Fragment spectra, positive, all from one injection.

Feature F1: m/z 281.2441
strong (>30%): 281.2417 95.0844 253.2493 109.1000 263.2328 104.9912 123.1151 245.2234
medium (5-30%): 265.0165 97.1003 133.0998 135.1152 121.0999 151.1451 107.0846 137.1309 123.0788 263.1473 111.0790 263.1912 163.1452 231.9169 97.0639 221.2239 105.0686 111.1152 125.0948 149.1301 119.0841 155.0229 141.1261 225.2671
Precursor loses H2O to 263.2328, CO to 253.2493, 2 H2O to 245.2234, C2H4O2 to 221.2239. It comes off at 18.0 min.

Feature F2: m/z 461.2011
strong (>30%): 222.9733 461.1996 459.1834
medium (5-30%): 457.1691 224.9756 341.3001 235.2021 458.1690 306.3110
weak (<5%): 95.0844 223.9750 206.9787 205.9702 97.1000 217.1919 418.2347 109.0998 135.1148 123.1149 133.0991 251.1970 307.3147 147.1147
Tentative composition C21H33O11+. The call may need more than this one scan. It comes off at 25.2 min.
Annotated peaks: 461.1996 C21H33O11+ (precursor); 222.9733 C5H3O10+

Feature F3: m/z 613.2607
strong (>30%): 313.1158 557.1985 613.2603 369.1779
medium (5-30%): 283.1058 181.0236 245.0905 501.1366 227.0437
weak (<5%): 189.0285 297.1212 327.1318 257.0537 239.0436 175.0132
Precursor loses C4H8 to 557.1985. Candidate ion formulas, none certain: C28H41N2O13+ 0.18. It comes off at 25.5 min.

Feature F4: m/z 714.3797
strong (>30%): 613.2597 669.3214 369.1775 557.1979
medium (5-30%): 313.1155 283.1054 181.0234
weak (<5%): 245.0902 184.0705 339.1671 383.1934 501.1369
Precursor loses C2H7N to 669.3214. Candidate ion formulas, none certain: C30H62NNaO14P+ 0.14. It comes off at 25.5 min.

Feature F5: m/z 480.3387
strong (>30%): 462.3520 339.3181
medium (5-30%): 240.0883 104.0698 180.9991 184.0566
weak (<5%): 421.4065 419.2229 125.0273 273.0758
Precursor loses C2H8NO4P to 339.3181. Fragments with one fitting formula: 104.0698 C4H10NO2+. It comes off at 21.8 min.

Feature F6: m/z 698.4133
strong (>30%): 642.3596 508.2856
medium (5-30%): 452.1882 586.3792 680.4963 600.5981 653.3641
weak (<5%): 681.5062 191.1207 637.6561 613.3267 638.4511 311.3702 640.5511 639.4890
Candidate ion formulas, none certain: C36H60NO12+ 0.15. It comes off at 29.4 min.

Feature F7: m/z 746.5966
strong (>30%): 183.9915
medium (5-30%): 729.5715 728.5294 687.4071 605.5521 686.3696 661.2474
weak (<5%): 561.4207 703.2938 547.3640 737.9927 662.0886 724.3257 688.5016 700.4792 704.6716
Precursor loses NH3 to 729.5715. Candidate ion formulas, none certain: C42H84NO7S+ 0.10. It comes off at 28.3 min.

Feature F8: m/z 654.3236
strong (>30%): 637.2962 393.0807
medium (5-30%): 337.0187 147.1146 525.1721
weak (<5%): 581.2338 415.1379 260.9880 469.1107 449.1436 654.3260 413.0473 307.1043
Precursor loses NH3 to 637.2962. Candidate ion formulas, none certain: C34H49NNaO10+ 0.39. It comes off at 27.7 min.

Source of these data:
Organism: Homo sapiens
Instrument: LTQ Orbitrap Velos
Treatment: mock infection
Time: 0 h
Method: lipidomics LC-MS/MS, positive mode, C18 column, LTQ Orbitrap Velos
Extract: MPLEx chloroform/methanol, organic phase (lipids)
Material: cultured lung cells, lipid extract
Strain: Calu-3
Project: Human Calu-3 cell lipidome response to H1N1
Tags: omics, lipidomics, H7N9
